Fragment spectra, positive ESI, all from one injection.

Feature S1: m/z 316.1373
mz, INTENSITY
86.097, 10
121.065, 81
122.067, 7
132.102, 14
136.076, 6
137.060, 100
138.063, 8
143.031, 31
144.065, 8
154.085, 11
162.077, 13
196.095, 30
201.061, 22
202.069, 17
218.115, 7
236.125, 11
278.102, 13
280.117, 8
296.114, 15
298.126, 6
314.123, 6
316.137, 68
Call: Tentatively CC(C)CC(NC(C=O)C(O)C(O)C(O)CO)C(=O)O or a related isomer (C12H23NO7, [M+Na]+). A better scan would help confirm this. Estimated probability 0.65. RT = 0.4 min.
Candidates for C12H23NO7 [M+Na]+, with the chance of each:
- 24% CC(C)CC(NC(C=O)C(O)C(O)C(O)CO)C(=O)O
- 5% CCC(C)C(NC(C=O)C(O)C(O)C(O)CO)C(=O)O (in silico)
- 71% not listed
Annotated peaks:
- 86.097: C5H12N+
- 121.065: C8H9O+
- 132.102: C6H14NO2+
- 136.076: C8H10NO+
- 143.031: C4H8NaO4+
- 144.065: C6H10NO3+
- 162.077: C6H12NO4+
- 196.095: C8H15NNaO3+
- 202.069: C6H13NNaO5+
- 298.126: C12H21NNaO6+ (H2O lost)
- 316.137: C12H23NNaO7+ (precursor)

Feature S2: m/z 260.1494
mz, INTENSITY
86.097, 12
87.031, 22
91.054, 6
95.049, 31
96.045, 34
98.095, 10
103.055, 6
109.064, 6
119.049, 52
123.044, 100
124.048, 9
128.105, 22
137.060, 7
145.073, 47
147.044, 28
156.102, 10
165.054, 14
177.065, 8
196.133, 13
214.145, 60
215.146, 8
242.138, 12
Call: C12H22NO5+; most likely C12H21NO5 as [M+H]+. No structure assigned. Estimated probability 0.81. RT = 0.6 min.
Annotated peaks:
- 86.097: C5H12N+
- 91.054: C7H7+
- 95.049: C6H7O+
- 96.045: C5H6NO+
- 103.055: C8H7+
- 109.064: C7H9O+
- 119.049: C8H7O+
- 123.044: C7H7O2+
- 147.044: C9H7O2+
- 156.102: C8H14NO2+
- 165.054: C9H9O3+ (C3H13NO2 lost)
- 196.133: C11H18NO2+ (CH2O2 + H2O lost)
- 214.145: C11H20NO3+ (CH2O2 lost)
- 242.138: C12H20NO4+ (H2O lost)

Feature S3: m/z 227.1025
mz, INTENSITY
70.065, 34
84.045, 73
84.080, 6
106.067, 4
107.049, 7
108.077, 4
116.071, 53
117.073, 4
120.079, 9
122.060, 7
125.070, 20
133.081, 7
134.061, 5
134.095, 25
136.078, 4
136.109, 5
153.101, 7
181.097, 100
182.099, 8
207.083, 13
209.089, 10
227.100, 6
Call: Tentatively Cyclo(Pro-Glu), O=C(O)CCC1NC(=O)C2CCCN2C1=O or a related isomer (C10H14N2O4, [M+H]+). Estimated probability 0.50. RT = 0.6 min.
Candidates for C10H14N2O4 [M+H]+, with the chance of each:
- 50% Cyclo(Pro-Glu), O=C(O)CCC1NC(=O)C2CCCN2C1=O
- 4% CC(C(=O)O)N1CC(=O)N2CCCC2C1=O
- 46% not listed
Annotated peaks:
- 70.065: C4H8N+
- 84.045: C4H6NO+
- 84.080: C5H10N+
- 107.049: C7H7O+
- 116.071: C5H10NO2+
- 122.060: C7H8NO+
- 125.070: C6H9N2O+
- 134.061: C8H8NO+ (C2H7NO3 lost)
- 181.097: C9H13N2O2+ (CH2O2 lost)
- 227.100: C10H15N2O4+ (precursor)

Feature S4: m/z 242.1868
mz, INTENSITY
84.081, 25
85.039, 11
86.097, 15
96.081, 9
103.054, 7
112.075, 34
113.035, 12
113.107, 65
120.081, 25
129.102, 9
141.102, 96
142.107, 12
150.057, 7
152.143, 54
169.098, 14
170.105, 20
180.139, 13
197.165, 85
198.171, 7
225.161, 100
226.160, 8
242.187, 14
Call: C12H24N3O2+; most likely C12H23N3O2 as [M+H]+. No structure assigned. Estimated probability 0.83. RT = 0.7 min.
Candidates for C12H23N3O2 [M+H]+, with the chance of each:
- 25% 3-(4-aminobutyl)-6-(2-methylpropyl)piperazine-2,5-dione, CC(C)CC1NC(=O)C(CCCCN)NC1=O
- 6% 3-(4-aminobutyl)-6-[(2S)-butan-2-yl]piperazine-2,5-dione, CCC(C)C1NC(=O)C(CCCCN)NC1=O (in silico)
- 69% not listed
Annotated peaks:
- 84.081: C5H10N+
- 85.039: C3H5N2O+
- 86.097: C5H12N+
- 96.081: C6H10N+
- 103.054: C8H7+
- 112.075: C6H10NO+
- 113.035: C4H5N2O2+
- 113.107: C6H13N2+
- 120.081: C8H10N+
- 129.102: C6H13N2O+
- 141.102: C7H13N2O+
- 152.143: C10H18N+ (C2H6N2O2 lost)
- 169.098: C8H13N2O2+ (C4H11N lost)
- 180.139: C11H18NO+ (CH6N2O lost)
- 197.165: C11H21N2O+ (CH3NO lost)
- 225.161: C12H21N2O2+ (NH3 lost)
- 242.187: C12H24N3O2+ (precursor)

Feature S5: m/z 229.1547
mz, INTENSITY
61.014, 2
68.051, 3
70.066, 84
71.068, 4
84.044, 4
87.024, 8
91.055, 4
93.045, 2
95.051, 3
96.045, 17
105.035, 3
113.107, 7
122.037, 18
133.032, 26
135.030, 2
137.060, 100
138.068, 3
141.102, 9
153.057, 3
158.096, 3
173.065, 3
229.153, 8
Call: C11H21N2O3+; most likely C11H20N2O3 as [M+H]+. No structure assigned. A better scan would help confirm this. Estimated probability 0.76. RT = 0.7 min.
Annotated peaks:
- 70.066: C4H8N+
- 96.045: C5H6NO+
- 113.107: C6H13N2+
- 122.037: C7H6O2+•
- 141.102: C7H13N2O+ (C4H8O2 lost)
- 229.153: C11H21N2O3+ (precursor)

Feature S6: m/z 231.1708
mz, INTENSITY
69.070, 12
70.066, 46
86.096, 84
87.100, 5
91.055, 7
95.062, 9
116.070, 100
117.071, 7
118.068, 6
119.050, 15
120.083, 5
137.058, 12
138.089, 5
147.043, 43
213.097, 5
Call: Tentatively H-Ile-Val-OH, CCC(C)C(N)C(=O)NC(C(=O)O)C(C)C or a related isomer (C11H22N2O3, [M+H]+). Estimated probability 0.56. RT = 0.8 min.
Candidates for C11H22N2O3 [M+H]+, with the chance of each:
- 11% H-Ile-Val-OH, CCC(C)C(N)C(=O)NC(C(=O)O)C(C)C
- 9% Leucylvaline, CC(C)CC(N)C(=O)NC(C(=O)O)C(C)C
- 80% not listed
Annotated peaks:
- 69.070: C5H9+
- 70.066: C4H8N+
- 86.096: C5H12N+
- 91.055: C7H7+
- 116.070: C5H10NO2+
- 119.050: C8H7O+

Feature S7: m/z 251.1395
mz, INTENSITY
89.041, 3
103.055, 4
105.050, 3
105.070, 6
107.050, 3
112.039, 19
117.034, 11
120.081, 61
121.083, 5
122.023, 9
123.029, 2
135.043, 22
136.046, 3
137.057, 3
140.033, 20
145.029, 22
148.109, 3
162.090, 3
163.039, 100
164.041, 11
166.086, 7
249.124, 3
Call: [M+H]+ of C13H18N2O3; best candidate, uncertain: Caffeoyl putrescin, NCCCCNC(=O)C=Cc1ccc(O)c(O)c1. Estimated probability 0.57. RT = 0.8 min.
Candidates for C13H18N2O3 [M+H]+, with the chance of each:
- 57% Caffeoyl putrescin, NCCCCNC(=O)C=Cc1ccc(O)c(O)c1
- 4% 4,4-diamino-1-(3,4-dihydroxyphenyl)hept-1-en-3-one, CCCC(N)(N)C(=O)C=Cc1ccc(O)c(O)c1
- 3% 6,6-diamino-1-(3,4-dihydroxyphenyl)-4-methylhex-1-en-3-one, CC(CC(N)N)C(=O)C=Cc1ccc(O)c(O)c1
- 36% not listed
Annotated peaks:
- 105.070: C8H9+
- 112.039: C5H6NO2+
- 117.034: C8H5O+
- 120.081: C8H10N+
- 122.023: C6H4NO2+
- 163.039: C9H7O3+ (C4H12N2 lost)
- 166.086: C9H12NO2+ (C4H7NO lost)

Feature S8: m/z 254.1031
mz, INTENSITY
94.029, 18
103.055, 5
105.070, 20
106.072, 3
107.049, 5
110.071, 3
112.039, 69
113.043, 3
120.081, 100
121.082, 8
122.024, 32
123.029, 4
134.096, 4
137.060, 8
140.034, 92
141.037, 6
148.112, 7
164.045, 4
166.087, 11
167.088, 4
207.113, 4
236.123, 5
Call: C12H16NO5+; most likely C12H15NO5 as [M+H]+. No structure assigned. Estimated probability 0.86. RT = 0.8 min.
Annotated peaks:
- 94.029: C5H4NO+
- 103.055: C8H7+
- 105.070: C8H9+
- 107.049: C7H7O+
- 112.039: C5H6NO2+
- 120.081: C8H10N+
- 122.024: C6H4NO2+
- 140.034: C6H6NO3+
- 148.112: C10H14N+
- 166.087: C9H12NO2+ (C3H4O3 lost)

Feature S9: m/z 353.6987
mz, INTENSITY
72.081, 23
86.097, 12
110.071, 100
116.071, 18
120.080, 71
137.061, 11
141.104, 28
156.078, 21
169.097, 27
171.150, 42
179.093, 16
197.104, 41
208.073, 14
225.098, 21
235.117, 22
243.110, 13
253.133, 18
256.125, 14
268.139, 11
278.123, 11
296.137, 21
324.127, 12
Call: By mass alone: 120.080 C8H10N+, 116.071 C5H10NO2+, 110.071 C5H8N3+, 86.097 C5H12N+, 72.081 C4H10N+. Possible markers: 120.080 (phenylalanine immonium), 110.071 (histidine immonium). No confident formula. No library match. RT = 0.8 min

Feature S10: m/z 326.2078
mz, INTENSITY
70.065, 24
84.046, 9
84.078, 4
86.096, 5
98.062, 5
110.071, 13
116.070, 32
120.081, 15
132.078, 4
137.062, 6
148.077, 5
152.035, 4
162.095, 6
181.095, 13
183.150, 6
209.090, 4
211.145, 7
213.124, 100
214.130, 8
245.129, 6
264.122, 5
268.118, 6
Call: Tentatively Ile-Pro-Pro, CCC(C)C(N)C(=O)N1CCCC1C(=O)N1CCCC1C(=O)O or a related isomer (C16H27N3O4, [M+H]+). Estimated probability 0.51. RT = 0.8 min.
Candidates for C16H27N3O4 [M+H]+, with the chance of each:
- 33% Ile-Pro-Pro, CCC(C)C(N)C(=O)N1CCCC1C(=O)N1CCCC1C(=O)O
- 30% Leu-Pro-Pro, CC(C)CC(N)C(=O)N1CCCC1C(=O)N1CCCC1C(=O)O
- 37% not listed
Annotated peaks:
- 70.065: C4H8N+
- 86.096: C5H12N+
- 110.071: C5H8N3+
- 116.070: C5H10NO2+
- 120.081: C8H10N+
- 148.077: C9H10NO+
- 183.150: C10H19N2O+
- 211.145: C11H19N2O2+
- 213.124: C10H17N2O3+
- 245.129: C14H17N2O2+ (C2H11NO2 lost)

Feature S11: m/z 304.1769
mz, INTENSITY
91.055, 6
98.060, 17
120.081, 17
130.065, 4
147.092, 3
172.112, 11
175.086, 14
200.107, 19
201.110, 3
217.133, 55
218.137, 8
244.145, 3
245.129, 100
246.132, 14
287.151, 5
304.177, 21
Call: [M+H]+ of C15H21N5O2; probably N=C(N)NCCCC1NC(=O)C(Cc2ccccc2)NC1=O or a near isomer. Estimated probability 0.79. RT = 0.9 min.
Candidates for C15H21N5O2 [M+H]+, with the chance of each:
- 79% N=C(N)NCCCC1NC(=O)C(Cc2ccccc2)NC1=O
- 21% not listed
Annotated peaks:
- 91.055: C7H7+
- 98.060: C5H8NO+
- 120.081: C8H10N+
- 172.112: C12H14N+
- 175.086: C10H11N2O+
- 200.107: C13H14NO+
- 217.133: C13H17N2O+ (C2H5N3O lost)
- 245.129: C14H17N2O2+ (CH5N3 lost)
- 287.151: C15H19N4O2+ (NH3 lost)
- 304.177: C15H22N5O2+ (precursor)

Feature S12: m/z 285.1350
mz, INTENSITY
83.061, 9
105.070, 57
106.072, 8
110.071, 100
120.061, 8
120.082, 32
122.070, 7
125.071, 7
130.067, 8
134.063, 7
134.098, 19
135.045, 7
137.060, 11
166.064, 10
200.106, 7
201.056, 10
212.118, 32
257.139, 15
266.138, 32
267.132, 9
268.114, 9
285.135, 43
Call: C15H17N4O2+; most likely C15H16N4O2 as [M+H]+. No structure assigned. Estimated probability 0.79. RT = 0.9 min.
Candidates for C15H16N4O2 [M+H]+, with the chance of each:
- 21% CYCLO(-HIS-PHE), O=C1NC(Cc2cnc[nH]2)C(=O)NC1Cc1ccccc1
- 79% not listed
Annotated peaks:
- 83.061: C4H7N2+
- 105.070: C8H9+
- 110.071: C5H8N3+
- 122.070: C6H8N3+
- 125.071: C6H9N2O+
- 212.118: C13H14N3+ (C2H3NO2 lost)
- 257.139: C14H17N4O+ (CO lost)
- 285.135: C15H17N4O2+ (precursor)

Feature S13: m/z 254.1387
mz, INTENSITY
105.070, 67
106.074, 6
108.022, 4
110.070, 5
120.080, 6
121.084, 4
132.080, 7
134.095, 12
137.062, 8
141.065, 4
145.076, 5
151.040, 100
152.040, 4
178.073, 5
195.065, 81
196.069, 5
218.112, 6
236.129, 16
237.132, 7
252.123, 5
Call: C13H20NO4+; most likely C13H20NO4 as [M]+. No structure assigned. Estimated probability 0.86. RT = 1.0 min.
Candidates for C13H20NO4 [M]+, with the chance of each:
- 19% 2-(4-hydroxy-3-methoxybenzoyl)oxyethyl-trimethylazanium, COc1cc(C(=O)OCC[N+](C)(C)C)ccc1O (in silico)
- 81% not listed
Annotated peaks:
- 105.070: C8H9+
- 120.080: C8H10N+
- 132.080: C9H10N+
- 151.040: C8H7O3+
- 195.065: C10H11O4+ (C3H9N lost)
- 236.129: C13H18NO3+ (H2O lost)

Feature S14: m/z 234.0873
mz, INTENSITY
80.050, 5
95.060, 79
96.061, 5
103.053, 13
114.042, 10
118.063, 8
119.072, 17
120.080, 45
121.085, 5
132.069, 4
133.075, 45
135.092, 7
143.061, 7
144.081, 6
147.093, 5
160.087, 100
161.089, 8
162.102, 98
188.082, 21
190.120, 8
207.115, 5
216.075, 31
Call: C11H12N3O3+; most likely C11H11N3O3 as [M+H]+. No structure assigned. Estimated probability 0.88. RT = 1.1 min.
Annotated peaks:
- 80.050: C5H6N+
- 95.060: C5H7N2+
- 119.072: C8H9N+•
- 120.080: C8H10N+
- 135.092: C8H11N2+ (C3HNO3 lost)
- 143.061: C9H7N2+ (C2H5NO3 lost)
- 144.081: C10H10N+ (CH2N2O3 lost)
- 147.093: C9H11N2+ (C2HNO3 lost)
- 160.087: C9H10N3+ (C2H2O3 lost)
- 162.102: C9H12N3+ (C2O3 lost)
- 188.082: C10H10N3O+ (CH2O2 lost)

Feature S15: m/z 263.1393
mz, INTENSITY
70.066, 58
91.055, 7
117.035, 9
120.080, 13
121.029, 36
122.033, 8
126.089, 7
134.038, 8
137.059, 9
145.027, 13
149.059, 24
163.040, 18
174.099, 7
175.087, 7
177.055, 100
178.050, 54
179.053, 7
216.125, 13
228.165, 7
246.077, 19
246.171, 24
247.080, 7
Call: Best ion formula, uncertain: C14H19N2O3+. Estimated probability 0.73. RT = 1.2 min.
Annotated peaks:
- 70.066: C4H8N+
- 120.080: C8H10N+
- 121.029: C7H5O2+
- 163.040: C9H7O3+
- 175.087: C10H11N2O+ (C4H8O2 lost)
- 177.055: C10H9O3+ (C4H10N2 lost)
- 178.050: C9H8NO3+ (C5H11N lost)
- 216.125: C13H16N2O+•

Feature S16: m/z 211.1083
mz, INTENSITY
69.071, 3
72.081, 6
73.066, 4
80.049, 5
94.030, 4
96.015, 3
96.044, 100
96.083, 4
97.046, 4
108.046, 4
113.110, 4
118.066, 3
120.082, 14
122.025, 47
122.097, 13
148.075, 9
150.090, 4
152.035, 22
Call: Best ion formula, uncertain: C10H15N2O3+. Estimated probability 0.74. RT = 1.3 min.
Annotated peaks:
- 72.081: C4H10N+
- 80.049: C5H6N+
- 96.044: C5H6NO+
- 122.025: C6H4NO2+ (C4H11NO lost)
- 122.097: C8H12N+ (C2H3NO3 lost)
- 148.075: C9H10NO+ (CH5NO2 lost)
- 152.035: C7H6NO3+ (C3H9N lost)

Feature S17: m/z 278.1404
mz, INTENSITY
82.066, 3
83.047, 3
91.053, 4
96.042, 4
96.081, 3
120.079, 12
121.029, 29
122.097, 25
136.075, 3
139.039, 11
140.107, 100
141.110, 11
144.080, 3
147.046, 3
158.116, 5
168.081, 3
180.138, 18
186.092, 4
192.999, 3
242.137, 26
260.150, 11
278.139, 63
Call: C15H20NO4+; most likely C15H19NO4 as [M+H]+. No structure assigned. Estimated probability 0.73. RT = 1.3 min.
Annotated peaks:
- 121.029: C7H5O2+
- 122.097: C8H12N+
- 139.039: C7H7O3+
- 140.107: C8H14NO+
- 180.138: C11H18NO+ (C4H2O3 lost)
- 186.092: C12H12NO+ (C3H8O3 lost)
- 278.139: C15H20NO4+ (precursor)

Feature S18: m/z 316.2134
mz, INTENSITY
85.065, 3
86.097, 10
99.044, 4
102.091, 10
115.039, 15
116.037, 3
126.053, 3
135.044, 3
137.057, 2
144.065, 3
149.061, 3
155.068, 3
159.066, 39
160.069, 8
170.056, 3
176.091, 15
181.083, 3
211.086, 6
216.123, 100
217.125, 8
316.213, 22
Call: [M+H]+ of C16H29NO5; best candidate, uncertain: COC(=O)CCC(=O)OCCN1C(C)(C)CC(O)CC1(C)C. Estimated probability 0.63. RT = 1.5 min.
Candidates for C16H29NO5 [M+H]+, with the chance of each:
- 63% COC(=O)CCC(=O)OCCN1C(C)(C)CC(O)CC1(C)C
- 6% C=C(CC(=O)OC)OOCCN1C(C)(C)CC(O)CC1(C)C
- 3% COC(=O)CCC(=O)OCCN1C(C)(C)CCC(O)C1(C)C
- 28% not listed
Annotated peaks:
- 86.097: C5H12N+
- 102.091: C5H12NO+
- 115.039: C5H7O3+
- 159.066: C7H11O4+
- 176.091: C7H14NO4+
- 216.123: C10H18NO4+
- 316.213: C16H30NO5+ (precursor)

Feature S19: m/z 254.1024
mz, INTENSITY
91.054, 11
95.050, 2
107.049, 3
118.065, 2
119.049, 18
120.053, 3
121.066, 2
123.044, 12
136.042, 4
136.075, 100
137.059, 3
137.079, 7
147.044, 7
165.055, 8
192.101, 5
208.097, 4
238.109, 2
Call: [M+H]+ of C12H15NO5; best candidate, uncertain: N-Lactoyl-tyrosine (N-Lac-Tyr), CC(O)C(=O)NC(Cc1ccc(O)cc1)C(=O)O. Estimated probability 0.66. RT = 1.6 min.
Candidates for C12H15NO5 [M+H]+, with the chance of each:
- 66% N-Lactoyl-tyrosine (N-Lac-Tyr), CC(O)C(=O)NC(Cc1ccc(O)cc1)C(=O)O
- 34% not listed
Annotated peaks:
- 91.054: C7H7+
- 119.049: C8H7O+
- 123.044: C7H7O2+
- 136.075: C8H10NO+
- 147.044: C9H7O2+
- 165.055: C9H9O3+ (C3H7NO2 lost)

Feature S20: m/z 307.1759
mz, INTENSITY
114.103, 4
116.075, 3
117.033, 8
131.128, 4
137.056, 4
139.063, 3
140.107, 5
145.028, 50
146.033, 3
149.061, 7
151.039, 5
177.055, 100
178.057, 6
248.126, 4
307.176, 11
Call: C15H23N4O3+; most likely C15H22N4O3 as [M+H]+. No structure assigned. Likely class: Cinnamic acids and derivatives. Estimated probability 0.97. RT = 2.0 min.
Candidates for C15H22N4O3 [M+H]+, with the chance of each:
- 30% Feruloyl agmatine, COc1cc(C=CC(=O)NCCCCNC(=N)N)ccc1O
- 70% not listed
Annotated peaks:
- 114.103: C5H12N3+
- 117.033: C8H5O+
- 131.128: C5H15N4+
- 140.107: C8H14NO+
- 145.028: C9H5O2+
- 151.039: C8H7O3+
- 177.055: C10H9O3+
- 307.176: C15H23N4O3+ (precursor)

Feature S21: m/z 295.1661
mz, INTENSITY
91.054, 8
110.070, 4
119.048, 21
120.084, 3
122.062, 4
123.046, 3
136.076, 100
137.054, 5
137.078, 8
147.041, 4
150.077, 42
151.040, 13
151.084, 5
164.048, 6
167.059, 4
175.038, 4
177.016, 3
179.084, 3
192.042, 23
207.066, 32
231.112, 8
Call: Best ion formula, uncertain: C15H23N2O4+. Estimated probability 0.64. RT = 2.0 min.
Annotated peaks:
- 91.054: C7H7+
- 119.048: C8H7O+
- 136.076: C8H10NO+
- 150.077: C5H12NO4+
- 151.040: C8H7O3+
- 192.042: C10H8O4+•
- 207.066: C11H11O4+ (C4H12N2 lost)

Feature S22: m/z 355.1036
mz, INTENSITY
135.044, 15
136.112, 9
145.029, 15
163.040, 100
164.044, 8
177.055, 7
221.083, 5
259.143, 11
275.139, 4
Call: Best ion formula, uncertain: C16H19O9+. Another ion of the same compound would help confirm this. Estimated probability 0.66. RT = 2.1 min.
Annotated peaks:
- 135.044: C8H7O2+
- 145.029: C9H5O2+
- 163.040: C9H7O3+
- 177.055: C10H9O3+

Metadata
Source given for the study: food metagenome
MS platform: maXis
Sample: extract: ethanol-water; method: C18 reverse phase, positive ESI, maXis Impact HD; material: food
Project: GFOP - Food - Plate1-26;28
